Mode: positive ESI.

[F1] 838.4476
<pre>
#1 70.066 Th, 100 "C4H8N+"
#2 127.087 Th, 5 "C6H11N2O+"
#3 155.082 Th, 71 "C7H11N2O2+"
#4 183.150 Th, 95 "C10H19N2O+"
#5 217.134 Th, 23 "C13H17N2O+"
#6 230.114 Th, 54 "C9H16N3O4+"
#7 240.171 Th, 17 "C12H22N3O2+"
#8 245.129 Th, 18 "C14H17N2O2+"
#9 252.135 Th, 36 "C12H18N3O3+"
#10 337.224 Th, 91
#11 365.219 Th, 54
#12 594.326 Th, 63 "C27H44N7O8+"
#13 609.341 Th, 19
#14 838.446 Th, 21 "precursor"
</pre>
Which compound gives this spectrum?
[M+H]+ of C41H59N9O10; a weak lead is CCC(C)C(NC(=O)C1CCCN1C(=O)CNC(=O)C1CCCN1C(=O)C(Cc1ccccc1)NC(=O)C1CCCN1)C(=O)N1CCCC1C(=O)NC(CC(N)=O)C(=O)O or something close to it. Likely class: Peptidomimetics. RT 9.0 min.
Structure candidates for C41H59N9O10 [M+H]+, most likely first: 42% CCC(C)C(NC(=O)C1CCCN1C(=O)CNC(=O)C1CCCN1C(=O)C(Cc1ccccc1)NC(=O)C1CCCN1)C(=O)N1CCCC1C(=O)NC(CC(N)=O)C(=O)O; 3% CC(C)CC(NC(=O)C1CCCN1C(=O)CNC(=O)C1CCCN1C(=O)C(Cc1ccccc1)NC(=O)C1CCCN1)C(=O)N1CCCC1C(=O)NC(CC(N)=O)C(=O)O (in silico); 55% not listed

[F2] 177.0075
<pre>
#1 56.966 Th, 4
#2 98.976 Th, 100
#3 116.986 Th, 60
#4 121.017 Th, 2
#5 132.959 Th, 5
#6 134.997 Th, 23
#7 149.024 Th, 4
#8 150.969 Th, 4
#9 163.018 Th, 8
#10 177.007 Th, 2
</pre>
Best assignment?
Likely calcium adduct ion: CaC4H9O5+. RT 9.0 min.

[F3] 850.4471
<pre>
#1 70.066 Th, 25 "C4H8N+"
#2 84.082 Th, 6 "C5H10N+"
#3 132.081 Th, 46 "C9H10N+"
#4 167.082 Th, 20 "C8H11N2O2+"
#5 201.139 Th, 100 "C13H17N2+"
#6 229.134 Th, 50 "C14H17N2O+"
#7 230.114 Th, 35 "C9H16N3O4+"
#8 257.129 Th, 82 "C15H17N2O2+"
#9 349.225 Th, 24 "C18H29N4O3+"
#10 377.219 Th, 8
#11 411.204 Th, 24
#12 593.347 Th, 16
#13 621.342 Th, 26
#14 850.444 Th, 19 "precursor"
</pre>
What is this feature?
Ion formula probably C42H60N9O10+. RT 9.2 min.

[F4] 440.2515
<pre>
#1 70.066 Th, 100 "C4H8N+"
#2 86.097 Th, 18 "C5H12N+"
#3 116.071 Th, 7 "C5H10NO2+"
#4 147.077 Th, 11 "C5H11N2O3+"
#5 167.082 Th, 10 "C8H11N2O2+"
#6 183.150 Th, 9 "C10H19N2O+"
#7 184.109 Th, 8 "C8H14N3O2+"
#8 184.153 Th, 8
#9 212.103 Th, 33 "C9H14N3O3+"
#10 212.148 Th, 9
#11 229.155 Th, 55 "C11H21N2O3+"
#12 230.159 Th, 7
#13 244.130 Th, 30 "C10H18N3O4+"
#14 440.252 Th, 7 "precursor"
</pre>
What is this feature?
C20H34N5O6+; most likely C20H33N5O6 as [M+H]+. No structure assigned. A better scan would help confirm this. RT 9.0 min.

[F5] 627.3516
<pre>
#1 70.066 Th, 73 "C4H8N+"
#2 120.081 Th, 5 "C8H10N+"
#3 127.087 Th, 14 "C6H11N2O+"
#4 155.082 Th, 37 "C7H11N2O2+"
#5 183.150 Th, 6 "C10H19N2O+"
#6 217.134 Th, 22 "C13H17N2O+"
#7 229.155 Th, 100 "C11H21N2O3+"
#8 245.129 Th, 15 "C14H17N2O2+"
#9 252.135 Th, 6 "C12H18N3O3+"
#10 286.177 Th, 29 "C13H24N3O4+"
#11 337.224 Th, 6
#12 383.230 Th, 99 "C18H31N4O5+"
#13 530.299 Th, 5 "C27H40N5O6+ (loss of C5H7NO)"
#14 627.351 Th, 18 "precursor"
</pre>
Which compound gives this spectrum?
[M+H]+ of C32H46N6O7; a weak lead is Isoleucine, L-prolyl-phenylalanyl-prolylglycyl-prolyl-, CCC(C)C(NC(=O)C1CCCN1C(=O)CNC(=O)C1CCCN1C(=O)C(Cc1ccccc1)NC(=O)C1CCCN1)C(=O)O or something close to it. Likely class: Polypeptides. RT 9.0 min.
Structure candidates for C32H46N6O7 [M+H]+, most likely first: 54% Isoleucine, L-prolyl-phenylalanyl-prolylglycyl-prolyl-, CCC(C)C(NC(=O)C1CCCN1C(=O)CNC(=O)C1CCCN1C(=O)C(Cc1ccccc1)NC(=O)C1CCCN1)C(=O)O; 3% CC(C)CC(NC(=O)C1CCCN1C(=O)CNC(=O)C1CCCN1C(=O)C(Cc1ccccc1)NC(=O)C1CCCN1)C(=O)O (in silico); 43% not listed

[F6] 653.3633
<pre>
#1 70.066 Th, 100 "C4H8N+"
#2 86.097 Th, 12 "C5H12N+"
#3 101.072 Th, 7 "C4H9N2O+"
#4 110.072 Th, 8 "C5H8N3+"
#5 115.087 Th, 20 "C5H11N2O+"
#6 147.077 Th, 9 "C5H11N2O3+"
#7 198.124 Th, 11 "C9H16N3O2+"
#8 215.140 Th, 8 "C10H19N2O3+"
#9 226.119 Th, 53 "C10H16N3O3+"
#10 244.130 Th, 39 "C10H18N3O4+"
#11 245.134 Th, 15
#12 340.162 Th, 36
#13 453.246 Th, 17 "C20H33N6O6+"
#14 635.353 Th, 9 "C29H47N8O8+ (loss of H2O)"
</pre>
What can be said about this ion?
C29H49N8O9+; most likely C29H48N8O9 as [M+H]+. No structure assigned. RT 9.1 min.

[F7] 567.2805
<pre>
#1 70.066 Th, 100 "C4H8N+"
#2 86.097 Th, 10 "C5H12N+"
#3 101.072 Th, 16 "C4H9N2O+"
#4 198.149 Th, 15 "C11H20NO2+"
#5 226.119 Th, 18 "C10H16N3O3+"
#6 226.144 Th, 20 "C12H20NO3+"
#7 229.155 Th, 48 "C11H21N2O3+"
#8 311.137 Th, 8 "C16H20N2NaO3+"
#9 341.164 Th, 7 "C21H22N2NaO+"
#10 357.143 Th, 22 "C17H22N2NaO5+"
#11 454.196 Th, 44 "C22H29N3NaO6+"
#12 454.248 Th, 18
#13 539.339 Th, 14
#14 567.280 Th, 86 "precursor"
</pre>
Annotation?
Ion formula probably C28H40N4NaO7+. This ion alone may not settle the call. RT 9.3 min.

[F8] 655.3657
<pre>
#1 70.066 Th, 100 "C4H8N+"
#2 74.061 Th, 10 "C3H8NO+"
#3 84.045 Th, 5 "C4H6NO+"
#4 86.097 Th, 30 "C5H12N+"
#5 101.071 Th, 12 "C4H9N2O+"
#6 115.087 Th, 15 "C5H11N2O+"
#7 183.150 Th, 6 "C10H19N2O+"
#8 213.088 Th, 5 "C9H13N2O4+"
#9 226.119 Th, 34 "C10H16N3O3+"
#10 230.114 Th, 13 "C9H16N3O4+"
#11 340.162 Th, 19
#12 341.167 Th, 6
#13 427.256 Th, 5
#14 453.247 Th, 6
</pre>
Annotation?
C30H51N6O10+; most likely C30H50N6O10 as [M+H]+. No structure assigned. A better scan would help confirm this. RT 9.3 min.

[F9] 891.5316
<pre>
#1 70.066 Th, 100 "C4H8N+"
#2 86.097 Th, 19 "C5H12N+"
#3 101.072 Th, 15 "C4H9N2O+"
#4 155.082 Th, 16 "C7H11N2O2+"
#5 183.150 Th, 35 "C10H19N2O+"
#6 226.119 Th, 32 "C10H16N3O3+"
#7 229.155 Th, 48 "C11H21N2O3+"
#8 326.208 Th, 78 "C16H28N3O4+"
#9 340.162 Th, 42
#10 408.224 Th, 9
#11 453.246 Th, 44
#12 538.337 Th, 26
#13 566.331 Th, 65
#14 891.531 Th, 24 "precursor"
</pre>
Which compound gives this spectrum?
C42H71N10O11+; most likely C42H70N10O11 as [M+H]+. No structure assigned. RT 9.1 min.

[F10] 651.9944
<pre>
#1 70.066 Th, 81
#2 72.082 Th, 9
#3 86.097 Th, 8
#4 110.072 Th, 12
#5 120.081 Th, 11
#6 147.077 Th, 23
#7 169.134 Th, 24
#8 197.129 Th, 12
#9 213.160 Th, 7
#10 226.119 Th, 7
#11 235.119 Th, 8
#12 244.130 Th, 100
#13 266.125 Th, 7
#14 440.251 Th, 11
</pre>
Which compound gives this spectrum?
Low-mass fragments fit 169.134 C9H17N2O+, 147.077 C5H11N2O3+, 120.081 C8H10N+, 110.072 C5H8N3+, 86.097 C5H12N+. RT 9.1 min.

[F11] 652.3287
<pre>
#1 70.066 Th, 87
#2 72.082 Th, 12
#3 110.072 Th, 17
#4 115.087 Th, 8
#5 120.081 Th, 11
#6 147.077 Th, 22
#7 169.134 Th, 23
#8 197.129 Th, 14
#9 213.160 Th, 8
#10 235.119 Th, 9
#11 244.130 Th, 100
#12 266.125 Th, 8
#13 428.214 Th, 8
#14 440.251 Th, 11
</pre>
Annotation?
Low-mass fragments fit 169.134 C9H17N2O+, 147.077 C5H11N2O3+, 120.081 C8H10N+, 115.087 C5H11N2O+, 110.072 C5H8N3+. Commonly read as 110.072 (histidine immonium), though other structures fit. RT 9.1 min.

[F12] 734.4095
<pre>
#1 70.066 Th, 100 "C4H8N+"
#2 86.097 Th, 25 "C5H12N+"
#3 171.113 Th, 9 "C8H15N2O2+"
#4 195.113 Th, 7 "C10H15N2O2+"
#5 199.108 Th, 12 "C9H15N2O3+"
#6 219.135 Th, 7 "C9H19N2O4+"
#7 268.166 Th, 12 "C13H22N3O3+"
#8 278.151 Th, 14 "C14H20N3O3+"
#9 296.161 Th, 13 "C14H22N3O4+"
#10 316.187 Th, 19 "C14H26N3O5+"
#11 391.235 Th, 9
#12 395.230 Th, 12
#13 413.240 Th, 71
#14 419.229 Th, 7
</pre>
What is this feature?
Ion formula probably C35H56N7O10+. RT 9.3 min.

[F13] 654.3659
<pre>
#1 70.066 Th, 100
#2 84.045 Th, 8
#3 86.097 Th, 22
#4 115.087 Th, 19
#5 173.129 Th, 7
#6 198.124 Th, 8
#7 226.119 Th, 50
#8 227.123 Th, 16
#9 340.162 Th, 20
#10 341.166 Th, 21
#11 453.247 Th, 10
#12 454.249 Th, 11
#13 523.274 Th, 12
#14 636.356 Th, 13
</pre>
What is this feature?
Neutral losses: H2O to 636.356. Low-mass fragments fit 173.129 C8H17N2O2+, 115.087 C5H11N2O+, 86.097 C5H12N+, 84.045 C4H6NO+. Commonly read as 86.097 (leucine or isoleucine immonium), though other structures fit. RT 9.2 min.

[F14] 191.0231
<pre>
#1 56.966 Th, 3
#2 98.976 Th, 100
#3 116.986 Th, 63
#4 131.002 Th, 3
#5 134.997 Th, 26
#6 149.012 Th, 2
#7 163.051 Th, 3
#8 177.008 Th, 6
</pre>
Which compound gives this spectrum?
Likely calcium adduct ion: CaC5H11O5+. RT 9.3 min.

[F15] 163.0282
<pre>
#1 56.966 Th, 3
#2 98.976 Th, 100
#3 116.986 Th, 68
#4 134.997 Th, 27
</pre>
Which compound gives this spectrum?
Likely inorganic or metal-containing ion. RT 9.1 min.

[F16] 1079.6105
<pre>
#1 86.097 Th, 24 "C5H12N+"
#2 183.150 Th, 8 "C10H19N2O+"
#3 195.113 Th, 17 "C10H15N2O2+"
#4 200.140 Th, 21 "C9H18N3O2+"
#5 215.139 Th, 16 "C10H19N2O3+"
#6 308.197 Th, 28 "C16H26N3O3+"
#7 409.246 Th, 18
#8 427.256 Th, 27
#9 537.304 Th, 8
#10 620.343 Th, 23
#11 638.350 Th, 22
#12 852.484 Th, 100 "C39H66N9O12+"
#13 865.478 Th, 18 "C34H65N12O14+"
#14 1079.604 Th, 19 "precursor"
</pre>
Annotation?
[M+H]+ of C49H82N12O15; a weak lead is CCC(C)C(NC(=O)C(N)CC(N)=O)C(=O)N1CCCC1C(=O)N1CCCC1C(=O)NC(CC(C)C)C(=O)NC(C(=O)NC(CCC(N)=O)C(=O)NC(C(=O)N1CCCC1C(=O)NC(C(=O)O)C(C)C)C(C)O)C(C)O or something close to it. Likely class: Polypeptides. RT 9.3 min.

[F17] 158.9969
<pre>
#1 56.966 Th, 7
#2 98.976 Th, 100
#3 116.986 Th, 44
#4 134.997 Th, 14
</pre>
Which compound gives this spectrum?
Likely inorganic or metal-containing ion. RT 9.0 min.

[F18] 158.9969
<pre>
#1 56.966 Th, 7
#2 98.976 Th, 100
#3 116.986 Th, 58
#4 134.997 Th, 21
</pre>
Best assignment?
Likely inorganic or metal-containing ion. RT 9.4 min.

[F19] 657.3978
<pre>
#1 70.066 Th, 91 "C4H8N+"
#2 71.069 Th, 3
#3 72.082 Th, 17 "C4H10N+"
#4 86.097 Th, 9 "C5H12N+"
#5 98.061 Th, 3
#6 120.081 Th, 3
#7 126.055 Th, 10 "C6H8NO2+"
#8 171.150 Th, 16 "C9H19N2O+"
#9 195.113 Th, 8 "C10H15N2O2+"
#10 197.129 Th, 3
#11 199.144 Th, 11 "C10H19N2O2+"
#12 263.140 Th, 63 "C14H19N2O3+"
#13 360.193 Th, 100 "C19H26N3O4+"
#14 428.216 Th, 3
</pre>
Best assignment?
[M+H]+ of C34H52N6O7; a weak lead is CC(C)C(N)C(=O)NC(C(=O)NC(C(=O)N1CCCC1C(=O)N1CCCC1C(=O)NC(Cc1ccccc1)C(=O)O)C(C)C)C(C)C or something close to it. Likely class: Polypeptides. RT 9.2 min.
Structure candidates for C34H52N6O7 [M+H]+, most likely first: 67% CC(C)C(N)C(=O)NC(C(=O)NC(C(=O)N1CCCC1C(=O)N1CCCC1C(=O)NC(Cc1ccccc1)C(=O)O)C(C)C)C(C)C; 33% not listed

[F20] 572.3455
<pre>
#1 70.066 Th, 100 "C4H8N+"
#2 72.082 Th, 11 "C4H10N+"
#3 84.045 Th, 8 "C4H6NO+"
#4 86.097 Th, 29 "C5H12N+"
#5 120.081 Th, 11 "C8H10N+"
#6 169.134 Th, 13 "C9H17N2O+"
#7 197.129 Th, 14 "C10H17N2O2+"
#8 200.140 Th, 15 "C9H18N3O2+"
#9 217.134 Th, 10 "C13H17N2O+"
#10 226.119 Th, 8 "C10H16N3O3+"
#11 376.224 Th, 9 "C20H30N3O4+"
#12 473.277 Th, 20 "C25H37N4O5+ (loss of C5H9NO)"
#13 515.273 Th, 7
#14 515.774 Th, 7
</pre>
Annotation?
[M+H]+ of C30H45N5O6; a weak lead is CC(C)CC(NC(=O)C(Cc1ccccc1)NC(=O)C1CCCN1C(=O)C1CCCN1C(=O)C(N)C(C)C)C(=O)O or something close to it. Likely class: Polypeptides. RT 9.0 min.
Structure candidates for C30H45N5O6 [M+H]+, most likely first: 12% CC(C)CC(NC(=O)C(Cc1ccccc1)NC(=O)C1CCCN1C(=O)C1CCCN1C(=O)C(N)C(C)C)C(=O)O; 6% CCC(C)C(NC(=O)C(Cc1ccccc1)NC(=O)C1CCCN1C(=O)C1CCCN1C(=O)C(N)C(C)C)C(=O)O (in silico); 82% not listed

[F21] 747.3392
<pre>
#1 70.066 Th, 100 "C4H8N+"
#2 84.081 Th, 10 "C5H10N+"
#3 129.103 Th, 13 "C6H13N2O+"
#4 130.086 Th, 4
#5 147.113 Th, 11 "C6H15N2O2+"
#6 226.155 Th, 10 "C11H20N3O2+"
#7 232.064 Th, 4
#8 244.166 Th, 46 "C11H22N3O3+"
#9 357.112 Th, 16
#10 416.785 Th, 2
#11 747.340 Th, 35 "precursor"
</pre>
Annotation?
Ion formula probably C35H51N6O10S+. RT 9.2 min.

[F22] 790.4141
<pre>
#1 70.066 Th, 91 "C4H8N+"
#2 120.081 Th, 29 "C8H10N+"
#3 127.087 Th, 12 "C6H11N2O+"
#4 136.076 Th, 23 "C8H10NO+"
#5 155.082 Th, 38 "C7H11N2O2+"
#6 217.134 Th, 15 "C13H17N2O+"
#7 229.155 Th, 100 "C11H21N2O3+"
#8 233.129 Th, 28 "C13H17N2O2+"
#9 245.129 Th, 9 "C14H17N2O2+"
#10 261.124 Th, 21 "C14H17N2O3+"
#11 286.177 Th, 34 "C13H24N3O4+"
#12 383.230 Th, 77
#13 530.298 Th, 11 "C27H40N5O6+"
#14 790.414 Th, 39 "precursor"
</pre>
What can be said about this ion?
[M+H]+ of C41H55N7O9; probably CCC(C)C(NC(=O)C1CCCN1C(=O)CNC(=O)C1CCCN1C(=O)C(Cc1ccccc1)NC(=O)C1CCCN1C(=O)C(N)Cc1ccc(O)cc1)C(=O)O or a near isomer. RT 9.3 min.
Structure candidates for C41H55N7O9 [M+H]+, most likely first: 72% CCC(C)C(NC(=O)C1CCCN1C(=O)CNC(=O)C1CCCN1C(=O)C(Cc1ccccc1)NC(=O)C1CCCN1C(=O)C(N)Cc1ccc(O)cc1)C(=O)O; 28% not listed

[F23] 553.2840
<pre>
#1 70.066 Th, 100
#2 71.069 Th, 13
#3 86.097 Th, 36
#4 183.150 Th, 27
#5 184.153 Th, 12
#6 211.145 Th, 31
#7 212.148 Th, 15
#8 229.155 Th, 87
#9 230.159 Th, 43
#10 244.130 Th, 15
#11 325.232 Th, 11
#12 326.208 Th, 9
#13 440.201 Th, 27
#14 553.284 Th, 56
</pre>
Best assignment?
Ion formula probably C27H39N5NaO6+. The selected precursor is its M+1 isotope peak. RT 9.3 min.

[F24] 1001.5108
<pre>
#1 70.066 Th, 100 "C4H8N+"
#2 120.081 Th, 17 "C8H10N+"
#3 136.076 Th, 24 "C8H10NO+"
#4 155.082 Th, 66 "C7H11N2O2+"
#5 183.150 Th, 69 "C10H19N2O+"
#6 217.134 Th, 16 "C13H17N2O+"
#7 230.114 Th, 60 "C9H16N3O4+"
#8 233.129 Th, 23 "C13H17N2O2+"
#9 252.135 Th, 33 "C12H18N3O3+"
#10 261.124 Th, 18 "C14H17N2O3+"
#11 337.224 Th, 91
#12 365.219 Th, 48
#13 594.326 Th, 34
#14 1001.510 Th, 78 "precursor"
</pre>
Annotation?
[M+H]+ of C50H68N10O12; a weak lead is CCC(C)C(NC(=O)C1CCCN1C(=O)CNC(=O)C1CCCN1C(=O)C(Cc1ccccc1)NC(=O)C1CCCN1C(=O)C(N)Cc1ccc(O)cc1)C(=O)N1CCCC1C(=O)NC(CC(N)=O)C(=O)O or something close to it. RT 9.3 min.
Structure candidates for C50H68N10O12 [M+H]+, most likely first: 41% CCC(C)C(NC(=O)C1CCCN1C(=O)CNC(=O)C1CCCN1C(=O)C(Cc1ccccc1)NC(=O)C1CCCN1C(=O)C(N)Cc1ccc(O)cc1)C(=O)N1CCCC1C(=O)NC(CC(N)=O)C(=O)O; 59% not listed

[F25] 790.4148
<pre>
#1 70.066 Th, 87 "C4H8N+"
#2 120.081 Th, 28 "C8H10N+"
#3 127.087 Th, 15 "C6H11N2O+"
#4 136.076 Th, 23 "C8H10NO+"
#5 155.082 Th, 38 "C7H11N2O2+"
#6 217.134 Th, 14 "C13H17N2O+"
#7 229.155 Th, 100 "C11H21N2O3+"
#8 233.129 Th, 25 "C13H17N2O2+"
#9 245.129 Th, 11 "C14H17N2O2+"
#10 261.124 Th, 21 "C14H17N2O3+"
#11 286.177 Th, 27 "C13H24N3O4+"
#12 383.230 Th, 64
#13 530.299 Th, 10 "C27H40N5O6+"
#14 790.415 Th, 32 "precursor"
</pre>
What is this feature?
[M+H]+ of C41H55N7O9; probably CCC(C)C(NC(=O)C1CCCN1C(=O)CNC(=O)C1CCCN1C(=O)C(Cc1ccccc1)NC(=O)C1CCCN1C(=O)C(N)Cc1ccc(O)cc1)C(=O)O or a near isomer. RT 9.0 min.
Structure candidates for C41H55N7O9 [M+H]+, most likely first: 72% CCC(C)C(NC(=O)C1CCCN1C(=O)CNC(=O)C1CCCN1C(=O)C(Cc1ccccc1)NC(=O)C1CCCN1C(=O)C(N)Cc1ccc(O)cc1)C(=O)O; 28% not listed

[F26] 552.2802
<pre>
#1 70.066 Th, 77 "C4H8N+"
#2 86.097 Th, 31 "C5H12N+"
#3 126.055 Th, 2
#4 183.150 Th, 32 "C10H19N2O+"
#5 211.145 Th, 46 "C11H19N2O2+"
#6 229.155 Th, 100 "C11H21N2O3+"
#7 296.138 Th, 3
#8 306.218 Th, 3
#9 324.229 Th, 13 "C17H30N3O3+"
#10 342.143 Th, 8 "C16H21N3NaO4+"
#11 342.239 Th, 7 "C17H32N3O4+"
#12 439.196 Th, 21 "C21H28N4NaO5+"
#13 439.292 Th, 2
#14 552.281 Th, 39 "precursor"
</pre>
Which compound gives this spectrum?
Ion formula probably C27H39N5NaO6+. RT 9.2 min.

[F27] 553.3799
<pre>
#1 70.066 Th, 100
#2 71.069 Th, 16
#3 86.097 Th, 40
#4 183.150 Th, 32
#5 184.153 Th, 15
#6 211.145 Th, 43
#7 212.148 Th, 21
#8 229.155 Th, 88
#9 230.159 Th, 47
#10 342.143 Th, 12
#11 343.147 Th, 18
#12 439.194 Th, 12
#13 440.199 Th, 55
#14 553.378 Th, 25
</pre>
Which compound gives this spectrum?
C28H50N5O6+; most likely C28H49N5O6 as [M+H]+. No structure assigned. The selected precursor is its M+1 isotope peak. RT 9.3 min.

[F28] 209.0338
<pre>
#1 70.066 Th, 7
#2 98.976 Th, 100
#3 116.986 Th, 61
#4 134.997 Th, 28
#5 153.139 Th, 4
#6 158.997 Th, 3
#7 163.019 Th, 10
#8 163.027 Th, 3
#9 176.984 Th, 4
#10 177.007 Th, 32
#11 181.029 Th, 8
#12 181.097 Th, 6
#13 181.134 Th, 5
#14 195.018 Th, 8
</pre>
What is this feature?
Likely calcium adduct ion: CaC5H13O6+. RT 9.0 min.

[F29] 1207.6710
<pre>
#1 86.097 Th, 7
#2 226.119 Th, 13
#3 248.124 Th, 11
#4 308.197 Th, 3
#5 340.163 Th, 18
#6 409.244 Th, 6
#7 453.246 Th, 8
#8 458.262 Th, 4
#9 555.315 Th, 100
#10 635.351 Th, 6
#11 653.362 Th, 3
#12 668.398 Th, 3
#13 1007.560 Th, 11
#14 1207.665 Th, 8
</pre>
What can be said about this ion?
Ion formula probably C54H91N14O17+. Much of the strong signal is not assigned to this ion. RT 9.1 min.

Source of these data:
Source: Pseudomonas baetica
MS platform: Q Exactive
Preparation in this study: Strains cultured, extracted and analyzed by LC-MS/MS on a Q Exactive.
Strain: 04-6(1)
Study: Tiny Earth JGI strains Batch 1
Keywords: Tiny Earth, JGI, Antibiotic Discovery
